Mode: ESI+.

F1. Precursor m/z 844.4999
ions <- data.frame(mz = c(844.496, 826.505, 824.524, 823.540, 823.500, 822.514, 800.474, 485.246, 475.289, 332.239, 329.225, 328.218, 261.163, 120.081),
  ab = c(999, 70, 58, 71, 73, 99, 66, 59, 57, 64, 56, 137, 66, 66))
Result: Likely formula C44H67N7O8 ([M+Na]+, ion C44H67N7NaO8+). Another ion of the same compound would help confirm this. Estimated probability 0.75. Observed at 5.6 min.
Peaks:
844.496 C44H67N7NaO8+ (precursor)
120.081 C8H10N+

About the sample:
Source given for the study: environmental samples
MS platform: maXis
Preparation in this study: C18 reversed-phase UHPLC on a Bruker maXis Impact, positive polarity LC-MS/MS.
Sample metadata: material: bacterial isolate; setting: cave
Title: Cave Bacteria Metabolic Profiling
Repository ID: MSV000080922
